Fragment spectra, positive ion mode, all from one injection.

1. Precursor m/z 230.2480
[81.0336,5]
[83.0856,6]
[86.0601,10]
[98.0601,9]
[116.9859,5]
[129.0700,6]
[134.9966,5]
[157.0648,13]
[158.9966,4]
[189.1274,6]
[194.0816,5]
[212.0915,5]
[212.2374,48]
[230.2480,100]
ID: Ion formula C14H32NO+; adduct and structure open. tR 532 s.

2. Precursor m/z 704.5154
[71.0858,16] "C5H11+"
[73.0651,4] "C4H9O+"
[85.1013,19] "C6H13+"
[87.0441,12] "C4H7O2+"
[89.0598,100] "C4H9O2+"
[104.1070,4]
[107.0703,4] "C4H11O3+"
[117.0910,6] "C6H13O2+"
[131.0705,4]
[133.0860,56] "C6H13O3+"
[141.1636,4] "C10H21+"
[177.1122,20] "C8H17O4+"
[221.1383,3]
[447.3459,4]
ID: [M+NH4]+ of C34H70O13; a weak lead is CCCCCCCCCCOCCOCCOCCOCCOCCOCCOCCOCCOCCOCCOCCOCCO or something close to it. Likely class: Organooxygen compounds. Estimated probability 0.53. tR 728 s.
Candidates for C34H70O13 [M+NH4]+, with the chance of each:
CCCCCCCCCCOCCOCCOCCOCCOCCOCCOCCOCCOCCOCCOCCOCCO: 0.53
something else: 0.47

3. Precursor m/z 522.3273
[83.0857,2]
[85.0286,3]
[97.0285,3]
[180.0880,54]
[238.2531,5] "C16H32N+"
[240.2686,15] "C16H34N+"
[256.2634,34] "C16H34NO+"
[258.2789,7] "C16H36NO+"
[274.2738,100] "C16H36NO2+"
[316.2845,4] "C18H38NO3+"
[435.1947,3]
[478.1988,4]
[478.3373,15] "C24H48NO8+"
[522.3270,55] "C25H48NO10+ (precursor)"
ID: Best ion formula, uncertain: C25H48NO10+. Estimated probability 0.51. tR 526 s.

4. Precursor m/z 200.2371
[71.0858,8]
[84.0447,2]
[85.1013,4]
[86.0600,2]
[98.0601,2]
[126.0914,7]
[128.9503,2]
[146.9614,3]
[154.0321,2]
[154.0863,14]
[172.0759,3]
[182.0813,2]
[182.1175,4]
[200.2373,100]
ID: Best ion formula, uncertain: C13H30N+. tR 598 s.

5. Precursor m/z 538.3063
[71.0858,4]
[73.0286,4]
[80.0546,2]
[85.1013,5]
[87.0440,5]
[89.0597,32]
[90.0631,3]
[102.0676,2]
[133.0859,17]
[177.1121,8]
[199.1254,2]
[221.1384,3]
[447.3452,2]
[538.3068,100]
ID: Formula candidates: C25H50NO7P2+ (85% of fragment height). Top candidate: [M+H]+ of C25H49NO7P2. Under C25H50NO7P2+: assigned ions: 87.0440 C4H7O2+, 85.1013 C6H13+, 73.0286 C3H5O2+, 71.0858 C5H11+. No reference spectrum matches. tR 716 s.

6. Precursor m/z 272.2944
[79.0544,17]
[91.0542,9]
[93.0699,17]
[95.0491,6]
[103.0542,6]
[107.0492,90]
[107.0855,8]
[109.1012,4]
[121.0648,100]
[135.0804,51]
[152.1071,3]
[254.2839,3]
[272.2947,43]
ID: Best ion formula, uncertain: C17H38NO+. This scan alone may not settle the call. tR 637 s.

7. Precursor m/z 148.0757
[84.0445,14] "C4H6NO+"
[91.0543,11] "C7H7+"
[92.0576,12]
[102.0549,3]
[103.0543,6] "C8H7+"
[105.0335,6] "C7H5O+"
[106.0651,4] "C7H8N+"
[119.0492,8] "C8H7O+"
[120.0525,21]
[120.0809,15] "C8H10N+"
[120.0890,3]
[130.0652,18] "C9H8N+"
[133.0522,9] "C8H7NO+•"
[148.0757,100] "C9H10NO+ (precursor)"
ID: Ion C9H10NO+, likely [M+H]+ of C9H9NO; structure open. Estimated probability 0.90. tR 559 s.
Candidates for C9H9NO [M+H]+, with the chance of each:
3-methyl-2-oxindole, CC1C(O)=Nc2ccccc21: 0.16
8-methyl-2H-1,2-benzoxazine, Cc1cccc2c1ONC=C2: 0.05
something else: 0.79

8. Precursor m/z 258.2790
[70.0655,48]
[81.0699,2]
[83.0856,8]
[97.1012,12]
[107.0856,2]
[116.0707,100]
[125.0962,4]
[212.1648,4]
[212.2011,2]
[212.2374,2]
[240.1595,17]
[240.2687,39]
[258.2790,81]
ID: Best ion formula, uncertain: C16H36NO+. tR 548 s.

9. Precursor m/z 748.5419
[71.0858,13] "C5H11+"
[73.0651,4]
[85.1013,16] "C6H13+"
[87.0442,15] "C4H7O2+"
[89.0598,100] "C4H9O2+"
[107.0702,5] "C4H11O3+"
[117.0911,7] "C6H13O2+"
[131.0702,4]
[133.0860,57] "C6H13O3+"
[141.1637,4] "C10H21+"
[177.1123,19] "C8H17O4+"
[221.1387,3]
[447.3478,7]
ID: [M+NH4]+ of C36H74O14; a weak lead is CCCCCCCCCCOCCOCCOCCOCCOCCOCCOCCOCCOCCOCCOCCOCCOCCO or something close to it. Likely class: Organooxygen compounds. Estimated probability 0.60. tR 728 s.
Candidates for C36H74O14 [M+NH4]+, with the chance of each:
CCCCCCCCCCOCCOCCOCCOCCOCCOCCOCCOCCOCCOCCOCCOCCOCCO: 0.60
something else: 0.40

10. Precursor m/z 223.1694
[81.0701,25] "C6H9+"
[91.0543,25] "C7H7+"
[93.0700,30] "C7H9+"
[95.0855,28] "C7H11+"
[105.0699,25] "C8H9+"
[107.0855,37] "C8H11+"
[109.1012,53] "C8H13+"
[121.1012,43] "C9H13+"
[131.0856,100]
[145.1012,86] "C11H13+"
[177.1639,28] "C13H21+"
[187.1482,41] "C14H19+"
[205.1588,83] "C14H21O+"
[223.1685,23] "C14H23O2+ (precursor)"
ID: Ion C14H23O2+, likely [M+H]+ of C14H22O2; structure open. Estimated probability 0.72. tR 516 s.

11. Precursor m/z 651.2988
[85.0285,2] "C4H5O2+"
[97.0284,1] "C5H5O2+"
[127.0391,1]
[131.0855,4] "C10H11+"
[145.1014,2] "C11H13+"
[159.1172,1]
[203.0522,1] "C6H12NaO6+"
[245.0637,3] "C8H14NaO7+"
[347.0948,3] "C12H20NaO10+"
[363.0907,1]
[365.1058,23] "C12H22NaO11+"
[489.2485,1]
[551.2463,13]
[651.2994,100] "C31H48NaO13+ (precursor)"
ID: Best ion formula, uncertain: C31H48NaO13+. Estimated probability 0.85. tR 610 s.

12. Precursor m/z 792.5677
[71.0859,16] "C5H11+"
[73.0650,5] "C4H9O+"
[85.1013,19] "C6H13+"
[87.0442,17] "C4H7O2+"
[89.0598,100] "C4H9O2+"
[107.0701,4]
[117.0910,7] "C6H13O2+"
[131.0706,4] "C6H11O3+"
[133.0859,54] "C6H13O3+"
[141.1639,3]
[175.0964,3]
[177.1122,20] "C8H17O4+"
[221.1387,4]
[447.3472,5]
ID: [M+NH4]+ of C38H78O15; probably CCCCCCCCCCOCCOCCOCCOCCOCCOCCOCCOCCOCCOCCOCCOCCOCCOCCO or a near isomer. Likely class: Organooxygen compounds. Estimated probability 0.70. tR 725 s.
Candidates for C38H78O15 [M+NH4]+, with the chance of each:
CCCCCCCCCCOCCOCCOCCOCCOCCOCCOCCOCCOCCOCCOCCOCCOCCOCCO: 0.70
something else: 0.30

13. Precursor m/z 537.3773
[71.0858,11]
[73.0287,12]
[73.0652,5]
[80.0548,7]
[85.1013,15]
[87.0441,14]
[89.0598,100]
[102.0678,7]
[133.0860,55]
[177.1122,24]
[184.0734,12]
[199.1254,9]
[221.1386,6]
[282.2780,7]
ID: Fragments with one fitting formula: 133.0860 C6H13O3+, 89.0598 C4H9O2+, 87.0441 C4H7O2+, 85.1013 C6H13+, 73.0287 C3H5O2+, 71.0858 C5H11+. Often a marker: 133.0860 (polyethylene glycol unit), 89.0598 (polyethylene glycol unit); isomers are possible. Formula candidates: C31H53O7+ (82% of fragment height). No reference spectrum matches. tR 717 s.

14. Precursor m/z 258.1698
[70.0655,54] "C4H8N+"
[79.0545,2]
[81.0701,2]
[83.0857,8] "C6H11+"
[97.1012,11] "C7H13+"
[116.0706,100] "C5H10NO2+"
[125.0962,4]
[212.1646,4]
[212.2374,8]
[240.1596,17] "C13H22NO3+"
[240.2687,32]
[258.1701,19] "C13H24NO4+ (precursor)"
ID: Ion C13H24NO4+, likely [M+H]+ of C13H23NO4; structure open. Likely class: Carboxylic acids and derivatives. Estimated probability 0.80. tR 545 s.
Candidates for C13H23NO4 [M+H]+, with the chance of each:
CCCCCC(O)CC(=O)N1CCCC1C(=O)O (in silico): 0.15
something else: 0.85

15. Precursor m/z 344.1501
[81.0700,8] "C6H9+"
[84.0445,16] "C4H6NO+"
[91.0543,15] "C7H7+"
[93.0698,8] "C7H9+"
[117.0334,5] "C8H5O+"
[119.0492,25] "C8H7O+"
[121.0648,30] "C8H9O+"
[130.0497,7] "C5H8NO3+"
[145.0285,23] "C9H5O2+"
[147.0440,24] "C9H7O2+"
[175.0391,50] "C10H7O3+"
[177.0546,49] "C10H9O3+"
[207.0653,100] "C11H11O4+"
[344.1486,8] "C19H22NO5+ (precursor)"
ID: [M+H]+ of C19H21NO5; best candidate, uncertain: n-feruloyl-3-methoxytyramine, COc1cc(C=CC(=O)NCCc2ccc(O)c(OC)c2)ccc1O. Likely class: Cinnamic acids and derivatives. Estimated probability 0.69. tR 561 s.
Candidates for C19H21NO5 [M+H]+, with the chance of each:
n-feruloyl-3-methoxytyramine, COc1cc(C=CC(=O)NCCc2ccc(O)c(OC)c2)ccc1O: 0.69
N-trans-Sinapoyltyramine, COc1cc(C=CC(=O)NCCc2ccc(O)cc2)cc(OC)c1O: 0.05
something else: 0.26

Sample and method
Organism or sample type: Solanum lycopersicum
Acquired on: Q Exactive
Run details: extract: methanol-water (1:1); method: Scherzo column, positive ESI, Q Exactive; material: Mesocarp
Study: Tomato Endophyte Positive Mode
